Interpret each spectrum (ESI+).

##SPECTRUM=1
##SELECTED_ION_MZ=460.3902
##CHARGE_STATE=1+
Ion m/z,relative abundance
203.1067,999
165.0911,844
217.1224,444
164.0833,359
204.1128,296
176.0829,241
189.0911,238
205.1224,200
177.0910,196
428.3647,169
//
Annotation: No confident match or formula. Retention time: 9.7 min.

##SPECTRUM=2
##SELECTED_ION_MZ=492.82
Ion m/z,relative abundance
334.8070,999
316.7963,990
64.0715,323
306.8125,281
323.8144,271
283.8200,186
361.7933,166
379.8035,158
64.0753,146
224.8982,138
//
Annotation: Reads as inorganic or metal-containing ion. Estimated probability 0.80. Retention time: 9.8 min.

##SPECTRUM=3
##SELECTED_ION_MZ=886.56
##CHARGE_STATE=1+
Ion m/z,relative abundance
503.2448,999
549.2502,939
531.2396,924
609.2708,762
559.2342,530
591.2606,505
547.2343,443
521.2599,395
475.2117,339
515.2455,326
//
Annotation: Ion formula probably C55H73N4O6+. The selected precursor is its M+1 isotope peak. Estimated probability 0.50. Retention time: 9.9 min.

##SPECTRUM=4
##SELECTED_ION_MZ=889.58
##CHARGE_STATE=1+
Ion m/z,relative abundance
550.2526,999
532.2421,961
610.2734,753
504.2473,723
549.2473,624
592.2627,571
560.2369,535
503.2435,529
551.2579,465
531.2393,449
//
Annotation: Unassigned. Retention time: 9.9 min.

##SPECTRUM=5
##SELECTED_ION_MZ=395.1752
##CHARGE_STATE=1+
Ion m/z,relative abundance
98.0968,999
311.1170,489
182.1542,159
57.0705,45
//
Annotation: By mass alone: 98.0968 C6H12N+. Retention time: 9.9 min.

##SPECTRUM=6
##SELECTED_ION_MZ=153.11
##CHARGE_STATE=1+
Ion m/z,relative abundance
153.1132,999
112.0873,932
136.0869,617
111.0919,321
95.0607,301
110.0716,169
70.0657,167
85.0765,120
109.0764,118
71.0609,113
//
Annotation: By mass alone: 85.0765 C4H9N2+, 71.0609 C3H7N2+, 70.0657 C4H8N+. Possible markers: 70.0657 (proline immonium). Retention time: 9.9 min.

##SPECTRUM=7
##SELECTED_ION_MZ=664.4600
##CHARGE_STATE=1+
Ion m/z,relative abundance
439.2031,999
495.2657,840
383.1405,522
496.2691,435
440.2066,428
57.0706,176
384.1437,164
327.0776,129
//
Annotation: [M+H]+ of C42H63O4P, probably Tris(2,4-di-tert-butylphenyl)phosphate, CC(C)(C)c1ccc(OP(=O)(Oc2ccc(C(C)(C)C)cc2C(C)(C)C)Oc2ccc(C(C)(C)C)cc2C(C)(C)C)c(C(C)(C)C)c1. The selected precursor is its M+1 isotope peak. Estimated probability 0.72. Retention time: 9.9 min.

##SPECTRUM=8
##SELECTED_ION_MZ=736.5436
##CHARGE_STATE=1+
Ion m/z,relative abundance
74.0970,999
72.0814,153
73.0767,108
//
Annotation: By mass alone: 74.0970 C4H12N+, 73.0767 C3H9N2+, 72.0814 C4H10N+. Retention time: 9.9 min.

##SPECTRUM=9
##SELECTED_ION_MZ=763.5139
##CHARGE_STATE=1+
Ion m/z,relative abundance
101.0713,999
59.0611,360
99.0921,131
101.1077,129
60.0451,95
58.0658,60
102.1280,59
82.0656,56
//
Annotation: By mass alone: 102.1280 C6H16N+, 101.1077 C5H13N2+, 101.0713 C4H9N2O+, 99.0921 C5H11N2+, 82.0656 C5H8N+, 60.0451 C2H6NO+, 59.0611 C2H7N2+, 58.0658 C3H8N+. Retention time: 9.9 min.

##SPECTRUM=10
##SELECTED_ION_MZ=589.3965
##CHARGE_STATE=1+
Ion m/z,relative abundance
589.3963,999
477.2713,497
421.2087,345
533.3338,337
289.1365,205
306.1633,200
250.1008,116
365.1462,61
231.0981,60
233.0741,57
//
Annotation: No confident match or formula. Retention time: 9.9 min.

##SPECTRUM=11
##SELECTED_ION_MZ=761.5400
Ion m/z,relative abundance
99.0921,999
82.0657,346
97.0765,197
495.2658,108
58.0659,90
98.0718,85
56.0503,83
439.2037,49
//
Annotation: By mass alone: 99.0921 C5H11N2+, 97.0765 C5H9N2+, 82.0657 C5H8N+, 58.0659 C3H8N+, 56.0503 C3H6N+. Retention time: 9.9 min.

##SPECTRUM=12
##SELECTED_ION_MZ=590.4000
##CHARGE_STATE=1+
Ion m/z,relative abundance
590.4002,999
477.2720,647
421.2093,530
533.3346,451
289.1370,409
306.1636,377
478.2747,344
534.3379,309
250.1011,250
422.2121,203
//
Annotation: Tentatively CCCCCCCCSc1nc(Nc2cc(C(C)(C)C)c(O)c(C(C)(C)C)c2)nc(SCCCCCCCC)n1 (C33H56N4OS2, [M+H]+). Class: Thioethers. The selected precursor is its M+1 isotope peak. Estimated probability 0.64. Retention time: 9.9 min.

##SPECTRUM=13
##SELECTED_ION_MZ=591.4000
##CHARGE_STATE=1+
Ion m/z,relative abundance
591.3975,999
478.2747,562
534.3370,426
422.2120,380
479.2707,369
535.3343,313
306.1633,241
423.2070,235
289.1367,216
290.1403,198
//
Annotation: Ion formula probably C33H57N4OS2+. The selected precursor is its M+2 isotope peak. Retention time: 10.0 min.

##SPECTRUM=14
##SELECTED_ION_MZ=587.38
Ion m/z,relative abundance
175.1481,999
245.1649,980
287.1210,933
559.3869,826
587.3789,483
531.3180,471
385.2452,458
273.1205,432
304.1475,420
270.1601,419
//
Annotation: Unknown. Retention time: 10.0 min.

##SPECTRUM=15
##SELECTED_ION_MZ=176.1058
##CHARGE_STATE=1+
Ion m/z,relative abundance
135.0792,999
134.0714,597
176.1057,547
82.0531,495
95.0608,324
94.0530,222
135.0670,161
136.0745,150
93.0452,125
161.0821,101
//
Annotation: By mass alone: 134.0714 C7H8N3+. Retention time: 10.0 min.

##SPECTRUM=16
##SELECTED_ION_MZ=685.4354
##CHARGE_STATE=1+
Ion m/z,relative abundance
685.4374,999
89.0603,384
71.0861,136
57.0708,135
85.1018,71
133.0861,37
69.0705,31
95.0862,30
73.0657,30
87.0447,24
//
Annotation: By mass alone: 95.0862 C7H11+, 89.0603 C4H9O2+, 87.0447 C4H7O2+, 85.1018 C6H13+, 73.0657 C4H9O+, 71.0861 C5H11+, 69.0705 C5H9+, 57.0708 C4H9+. Possible markers: 89.0603 (polyethylene glycol unit). Retention time: 10.0 min.

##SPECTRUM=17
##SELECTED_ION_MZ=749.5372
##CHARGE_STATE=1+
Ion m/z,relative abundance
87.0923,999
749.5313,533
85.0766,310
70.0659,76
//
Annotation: By mass alone: 87.0923 C4H11N2+, 85.0766 C4H9N2+, 70.0659 C4H8N+. Retention time: 10.0 min.

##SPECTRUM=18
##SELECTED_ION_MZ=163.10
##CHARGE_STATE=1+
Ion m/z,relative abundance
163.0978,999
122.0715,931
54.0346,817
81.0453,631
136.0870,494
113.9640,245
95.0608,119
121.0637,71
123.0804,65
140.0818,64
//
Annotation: By mass alone: 122.0715 C6H8N3+, 95.0608 C5H7N2+, 81.0453 C4H5N2+, 54.0346 C3H4N+. Retention time: 10.0 min.

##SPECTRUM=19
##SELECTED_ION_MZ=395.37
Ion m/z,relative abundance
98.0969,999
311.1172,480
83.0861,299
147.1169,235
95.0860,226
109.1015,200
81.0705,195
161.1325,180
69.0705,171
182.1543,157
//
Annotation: By mass alone: 161.1325 C12H17+, 109.1015 C8H13+, 98.0969 C6H12N+, 95.0860 C7H11+, 83.0861 C6H11+, 81.0705 C6H9+, 69.0705 C5H9+. Retention time: 10.0 min.

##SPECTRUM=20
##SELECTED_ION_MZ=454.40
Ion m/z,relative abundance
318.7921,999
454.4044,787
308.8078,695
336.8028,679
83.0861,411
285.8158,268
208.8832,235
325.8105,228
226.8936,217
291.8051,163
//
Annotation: By mass alone: 83.0861 C6H11+. Retention time: 10.0 min.

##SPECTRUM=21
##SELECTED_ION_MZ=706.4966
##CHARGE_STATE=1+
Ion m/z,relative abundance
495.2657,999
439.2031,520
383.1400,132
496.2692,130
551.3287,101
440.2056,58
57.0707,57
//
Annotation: By mass alone: 57.0707 C4H9+. Retention time: 10.0 min.

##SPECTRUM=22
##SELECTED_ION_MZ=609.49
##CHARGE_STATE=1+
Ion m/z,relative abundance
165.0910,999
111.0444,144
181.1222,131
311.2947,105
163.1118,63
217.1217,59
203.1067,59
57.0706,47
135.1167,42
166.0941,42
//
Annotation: By mass alone: 111.0444 C6H7O2+. Retention time: 10.1 min.

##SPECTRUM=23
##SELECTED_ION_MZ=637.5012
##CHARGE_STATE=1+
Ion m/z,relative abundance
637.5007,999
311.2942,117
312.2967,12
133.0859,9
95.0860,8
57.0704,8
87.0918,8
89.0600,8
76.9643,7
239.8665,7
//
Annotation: By mass alone: 95.0860 C7H11+, 89.0600 C4H9O2+, 87.0918 C4H11N2+, 57.0704 C4H9+. Retention time: 10.1 min.

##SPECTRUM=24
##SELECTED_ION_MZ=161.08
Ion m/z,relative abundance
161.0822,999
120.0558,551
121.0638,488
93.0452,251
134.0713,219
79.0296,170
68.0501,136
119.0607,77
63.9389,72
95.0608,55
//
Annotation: By mass alone: 95.0608 C5H7N2+, 93.0452 C5H5N2+, 79.0296 C4H3N2+, 68.0501 C4H6N+. Retention time: 10.1 min.

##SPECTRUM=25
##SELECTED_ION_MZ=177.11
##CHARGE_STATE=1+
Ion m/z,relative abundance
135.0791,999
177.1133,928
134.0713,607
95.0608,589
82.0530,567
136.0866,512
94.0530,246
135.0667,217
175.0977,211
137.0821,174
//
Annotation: By mass alone: 95.0608 C5H7N2+. Retention time: 10.2 min.

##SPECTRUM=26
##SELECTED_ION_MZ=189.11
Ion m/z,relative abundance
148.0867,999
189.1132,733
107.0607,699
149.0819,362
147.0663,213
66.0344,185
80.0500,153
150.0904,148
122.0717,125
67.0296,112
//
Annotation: By mass alone: 107.0607 C6H7N2+, 80.0500 C5H6N+, 67.0296 C3H3N2+, 66.0344 C4H4N+. Retention time: 10.2 min.

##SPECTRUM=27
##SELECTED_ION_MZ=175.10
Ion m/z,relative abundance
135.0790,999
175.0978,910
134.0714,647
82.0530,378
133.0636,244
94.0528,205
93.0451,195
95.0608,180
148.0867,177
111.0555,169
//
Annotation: By mass alone: 95.0608 C5H7N2+, 93.0451 C5H5N2+. Retention time: 10.2 min.

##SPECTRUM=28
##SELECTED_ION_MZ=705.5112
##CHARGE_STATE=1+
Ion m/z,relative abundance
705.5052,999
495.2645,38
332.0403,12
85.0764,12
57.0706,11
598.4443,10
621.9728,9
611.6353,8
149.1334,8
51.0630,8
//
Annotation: By mass alone: 149.1334 C11H17+, 85.0764 C4H9N2+, 57.0706 C4H9+. Retention time: 10.2 min.

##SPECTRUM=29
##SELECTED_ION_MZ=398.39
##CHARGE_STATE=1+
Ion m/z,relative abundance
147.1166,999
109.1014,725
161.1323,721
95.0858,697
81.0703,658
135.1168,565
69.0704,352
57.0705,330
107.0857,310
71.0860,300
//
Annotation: By mass alone: 161.1323 C12H17+, 109.1014 C8H13+, 107.0857 C8H11+, 95.0858 C7H11+, 81.0703 C6H9+, 71.0860 C5H11+, 69.0704 C5H9+, 57.0705 C4H9+. Retention time: 10.3 min.

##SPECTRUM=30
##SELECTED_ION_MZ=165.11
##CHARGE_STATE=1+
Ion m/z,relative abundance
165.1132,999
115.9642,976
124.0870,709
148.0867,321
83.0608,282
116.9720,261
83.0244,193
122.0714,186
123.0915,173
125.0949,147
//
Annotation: By mass alone: 83.0608 C4H7N2+. Retention time: 10.3 min.

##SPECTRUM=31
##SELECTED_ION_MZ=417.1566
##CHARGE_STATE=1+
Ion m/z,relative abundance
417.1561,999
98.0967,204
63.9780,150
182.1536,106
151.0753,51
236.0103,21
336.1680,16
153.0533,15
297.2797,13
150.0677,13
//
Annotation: By mass alone: 98.0967 C6H12N+. Retention time: 10.3 min.

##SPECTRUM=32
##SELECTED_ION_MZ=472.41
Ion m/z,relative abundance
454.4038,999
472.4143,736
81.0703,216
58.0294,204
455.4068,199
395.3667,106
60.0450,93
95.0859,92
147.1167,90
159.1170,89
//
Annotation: By mass alone: 159.1170 C12H15+, 95.0859 C7H11+, 81.0703 C6H9+, 60.0450 C2H6NO+, 58.0294 C2H4NO+. Retention time: 10.3 min.

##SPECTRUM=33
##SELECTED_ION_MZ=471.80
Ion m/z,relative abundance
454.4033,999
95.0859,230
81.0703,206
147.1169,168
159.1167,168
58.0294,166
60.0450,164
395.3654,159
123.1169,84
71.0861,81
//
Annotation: By mass alone: 159.1167 C12H15+, 95.0859 C7H11+, 81.0703 C6H9+, 71.0861 C5H11+, 60.0450 C2H6NO+, 58.0294 C2H4NO+. Retention time: 10.3 min.

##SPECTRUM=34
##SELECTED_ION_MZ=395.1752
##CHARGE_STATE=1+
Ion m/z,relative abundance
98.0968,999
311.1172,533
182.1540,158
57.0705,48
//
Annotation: By mass alone: 98.0968 C6H12N+. Retention time: 10.3 min.

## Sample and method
Sample origin: Euphorbiaceae
Acquired on: Q-Exactive Plus
Preparation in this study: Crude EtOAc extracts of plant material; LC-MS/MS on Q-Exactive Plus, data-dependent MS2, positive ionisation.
Method: Q-Exactive Plus, ddMS2, positive mode
Material: plant crude extract
Extract: ethyl acetate
Setting: New Caledonia
Project: New Caledonian Euphorbiaceae part2
